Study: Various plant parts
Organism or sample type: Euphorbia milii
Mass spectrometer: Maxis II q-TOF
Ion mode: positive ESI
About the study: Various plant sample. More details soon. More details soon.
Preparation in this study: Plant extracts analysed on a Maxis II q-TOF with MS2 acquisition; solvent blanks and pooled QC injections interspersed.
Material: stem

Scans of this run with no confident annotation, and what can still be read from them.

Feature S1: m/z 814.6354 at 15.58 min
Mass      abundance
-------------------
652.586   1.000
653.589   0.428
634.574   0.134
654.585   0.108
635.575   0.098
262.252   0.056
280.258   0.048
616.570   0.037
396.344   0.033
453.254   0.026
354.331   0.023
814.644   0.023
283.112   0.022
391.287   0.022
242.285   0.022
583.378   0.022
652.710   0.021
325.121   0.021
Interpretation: A weak lead: HexCer 40:2;O4, C46H87NO10, [M+H]+. Estimated probability 0.64.
Assigned peaks: 262.252 C18H32N+; 634.574 C40H76NO4+ loss of C6H12O6; 635.575 C44H75O2+ loss of C2H13NO8; 652.586 C40H78NO5+ loss of C6H10O5; 654.585 C43H76NO3+ loss of C3H12O7; 814.644 precursor

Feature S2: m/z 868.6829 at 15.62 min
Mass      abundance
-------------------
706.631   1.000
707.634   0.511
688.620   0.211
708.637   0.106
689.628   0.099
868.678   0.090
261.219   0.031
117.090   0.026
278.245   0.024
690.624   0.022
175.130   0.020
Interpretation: Best ion formula, uncertain: C50H94NO10+. Another ion of the same compound would help confirm this. Estimated probability 0.79.
Assigned peaks: 688.620 C44H82NO4+ loss of C6H12O6; 706.631 C44H84NO5+ loss of C6H10O5; 707.634 C48H83O3+ loss of C2H11NO7; 868.678 precursor

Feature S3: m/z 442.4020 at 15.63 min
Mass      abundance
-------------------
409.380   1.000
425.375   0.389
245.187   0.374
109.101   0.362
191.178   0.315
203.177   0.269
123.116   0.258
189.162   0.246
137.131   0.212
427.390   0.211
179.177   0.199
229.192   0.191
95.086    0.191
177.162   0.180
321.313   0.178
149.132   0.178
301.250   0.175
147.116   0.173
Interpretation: Ion formula C30H52NO+; adduct and structure open. Likely class: Prenol lipids. Estimated probability 1.00.
Assigned peaks: 95.086 C7H11+; 109.101 C8H13+; 123.116 C9H15+; 137.131 C10H17+; 147.116 C11H15+; 149.132 C11H17+; 177.162 C13H21+; 179.177 C13H23+; 189.162 C14H21+; 191.178 C14H23+; 203.177 C15H23+; 229.192 C17H25+; 245.187 C17H25O+ loss of C13H27N; 301.250 C21H33O+ loss of C9H19N; 321.313 C22H41O+ loss of C8H11N; 425.375 C30H49O+ loss of NH3

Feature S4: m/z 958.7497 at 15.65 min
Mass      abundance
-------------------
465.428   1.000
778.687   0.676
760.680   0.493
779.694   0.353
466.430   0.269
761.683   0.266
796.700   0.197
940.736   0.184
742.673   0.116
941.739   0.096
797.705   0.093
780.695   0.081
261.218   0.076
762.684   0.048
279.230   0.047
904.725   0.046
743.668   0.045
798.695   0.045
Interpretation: Neutral losses: H2O to 940.736, C6H10O5 to 796.700, C6H12O6 to 778.687.

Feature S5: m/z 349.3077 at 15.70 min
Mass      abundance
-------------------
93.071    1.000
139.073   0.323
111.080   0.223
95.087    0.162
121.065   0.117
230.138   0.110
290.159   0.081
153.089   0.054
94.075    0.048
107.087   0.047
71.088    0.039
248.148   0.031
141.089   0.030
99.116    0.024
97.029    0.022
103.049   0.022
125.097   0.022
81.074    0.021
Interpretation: Ranked ion formulas (unconfirmed): C23H41O2+, score 0.46. Fragments with one fitting formula: 95.087 C7H11+, 93.071 C7H9+.

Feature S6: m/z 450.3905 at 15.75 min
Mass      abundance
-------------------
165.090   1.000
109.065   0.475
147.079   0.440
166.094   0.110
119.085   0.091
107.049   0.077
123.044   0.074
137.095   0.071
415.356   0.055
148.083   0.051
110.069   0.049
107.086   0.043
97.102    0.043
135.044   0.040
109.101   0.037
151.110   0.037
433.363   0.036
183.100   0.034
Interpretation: Best ion formula, uncertain: C28H52NO3+. This scan alone may not settle the call. Estimated probability 0.59.
Assigned peaks: 97.102 C7H13+; 107.049 C7H7O+; 107.086 C8H11+; 109.065 C7H9O+; 119.085 C9H11+; 123.044 C7H7O2+; 137.095 C9H13O+; 147.079 C10H11O+; 165.090 C10H13O2+; 415.356 C28H47O2+ loss of H2O + NH3

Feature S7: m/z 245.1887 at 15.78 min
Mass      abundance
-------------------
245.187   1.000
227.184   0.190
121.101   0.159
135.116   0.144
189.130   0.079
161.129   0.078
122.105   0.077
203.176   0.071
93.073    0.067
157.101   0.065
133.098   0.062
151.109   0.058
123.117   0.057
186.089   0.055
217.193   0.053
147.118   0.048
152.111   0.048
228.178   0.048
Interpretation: Best ion formula, uncertain: C17H25O+.

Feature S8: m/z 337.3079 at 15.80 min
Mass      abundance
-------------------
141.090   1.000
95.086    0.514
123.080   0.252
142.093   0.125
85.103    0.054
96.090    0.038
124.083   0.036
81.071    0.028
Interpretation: Ranked ion formulas (unconfirmed): C22H41O2+, score 0.61. Under C22H41O2+: fragments: 141.090 C8H13O2+, 123.080 C8H11O+, 95.086 C7H11+, 85.103 C6H13+.

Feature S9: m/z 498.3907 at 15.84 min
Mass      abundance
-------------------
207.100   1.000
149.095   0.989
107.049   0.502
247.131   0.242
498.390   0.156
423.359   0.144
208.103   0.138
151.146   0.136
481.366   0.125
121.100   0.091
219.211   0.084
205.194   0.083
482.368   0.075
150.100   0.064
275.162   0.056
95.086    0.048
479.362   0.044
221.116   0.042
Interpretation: Ranked ion formulas (unconfirmed): C27H52N3O5+, score 0.54. Under C27H52N3O5+: assigned ions: 481.366 C27H49N2O5+, 423.359 C25H47N2O3+, 275.162 C12H23N2O5+, 221.116 C13H17O3+, 219.211 C16H27+, 205.194 C15H25+, 151.146 C11H19+, 121.100 C9H13+, 107.049 C7H7O+, 95.086 C7H11+. Neutral losses: NH3 to 481.366, C2H5NO2 to 423.359.

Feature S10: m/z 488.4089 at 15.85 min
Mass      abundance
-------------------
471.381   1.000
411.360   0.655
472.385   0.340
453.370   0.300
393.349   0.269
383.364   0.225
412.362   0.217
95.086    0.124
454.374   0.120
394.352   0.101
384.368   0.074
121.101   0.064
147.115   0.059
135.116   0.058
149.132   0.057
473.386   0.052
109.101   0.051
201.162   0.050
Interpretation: Likely formula C31H50O3 ([M+NH4]+, ion C31H54NO3+). Estimated probability 0.85.
Assigned peaks: 95.086 C7H11+; 109.101 C8H13+; 121.101 C9H13+; 135.116 C10H15+; 147.115 C11H15+; 149.132 C11H17+; 201.162 C15H21+; 383.364 C28H47+ loss of C3H7NO3; 393.349 C29H45+ loss of C2H9NO3; 411.360 C29H47O+ loss of C2H7NO2; 453.370 C31H49O2+ loss of H2O + NH3; 471.381 C31H51O3+ loss of NH3

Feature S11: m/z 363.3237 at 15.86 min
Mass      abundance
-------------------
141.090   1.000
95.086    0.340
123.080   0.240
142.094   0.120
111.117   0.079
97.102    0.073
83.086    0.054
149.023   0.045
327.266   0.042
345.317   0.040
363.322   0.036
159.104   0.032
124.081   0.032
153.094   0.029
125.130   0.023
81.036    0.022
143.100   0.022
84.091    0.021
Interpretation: Best ion formula, uncertain: C24H43O2+. Possibly formed in the source. Estimated probability 0.69.
Assigned peaks: 83.086 C6H11+; 95.086 C7H11+; 97.102 C7H13+; 111.117 C8H15+; 123.080 C8H11O+; 141.090 C8H13O2+; 363.322 precursor

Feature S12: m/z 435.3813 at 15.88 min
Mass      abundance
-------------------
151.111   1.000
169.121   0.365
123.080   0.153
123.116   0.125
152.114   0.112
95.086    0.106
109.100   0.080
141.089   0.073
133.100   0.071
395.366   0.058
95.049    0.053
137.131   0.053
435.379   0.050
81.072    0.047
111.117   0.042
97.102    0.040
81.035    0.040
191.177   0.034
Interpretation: Ion formula C28H51O3+; adduct and structure open. This scan alone may not settle the call. Estimated probability 0.92.
Assigned peaks: 95.049 C6H7O+; 95.086 C7H11+; 97.102 C7H13+; 109.100 C8H13+; 111.117 C8H15+; 123.080 C8H11O+; 123.116 C9H15+; 133.100 C10H13+; 137.131 C10H17+; 141.089 C8H13O2+; 151.111 C10H15O+; 169.121 C10H17O2+; 435.379 precursor

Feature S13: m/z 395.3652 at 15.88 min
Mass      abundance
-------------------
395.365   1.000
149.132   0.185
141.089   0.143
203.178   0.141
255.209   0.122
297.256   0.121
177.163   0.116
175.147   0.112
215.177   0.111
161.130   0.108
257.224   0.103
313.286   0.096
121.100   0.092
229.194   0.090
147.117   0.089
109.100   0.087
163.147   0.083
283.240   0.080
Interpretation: Best ion formula, uncertain: C29H47+. Estimated probability 0.77.
Assigned peaks: 109.100 C8H13+; 121.100 C9H13+; 147.117 C11H15+; 149.132 C11H17+; 163.147 C12H19+; 175.147 C13H19+; 177.163 C13H21+; 203.178 C15H23+ loss of C14H24; 215.177 C16H23+ loss of C13H24; 229.194 C17H25+ loss of C12H22; 255.209 C19H27+ loss of C10H20; 257.224 C19H29+ loss of C10H18; 283.240 C21H31+ loss of C8H16; 297.256 C22H33+ loss of C7H14; 313.286 C23H37+ loss of C6H10; 395.365 precursor

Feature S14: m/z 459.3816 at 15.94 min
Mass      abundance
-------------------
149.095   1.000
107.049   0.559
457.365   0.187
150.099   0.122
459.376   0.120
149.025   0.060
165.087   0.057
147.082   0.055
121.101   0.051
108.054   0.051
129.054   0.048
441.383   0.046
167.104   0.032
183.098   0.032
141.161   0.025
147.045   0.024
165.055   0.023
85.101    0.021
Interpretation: Best ion formula, uncertain: C30H51O3+. This scan alone may not settle the call. Estimated probability 0.71.
Assigned peaks: 107.049 C7H7O+; 121.101 C9H13+; 129.054 C6H9O3+; 149.095 C10H13O+

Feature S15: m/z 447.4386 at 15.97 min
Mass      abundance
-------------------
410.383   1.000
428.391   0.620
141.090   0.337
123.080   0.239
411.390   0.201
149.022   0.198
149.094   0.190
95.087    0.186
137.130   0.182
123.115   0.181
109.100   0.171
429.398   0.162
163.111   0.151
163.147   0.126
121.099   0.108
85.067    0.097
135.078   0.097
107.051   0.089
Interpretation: Fragments with one fitting formula: 95.087 C7H11+.
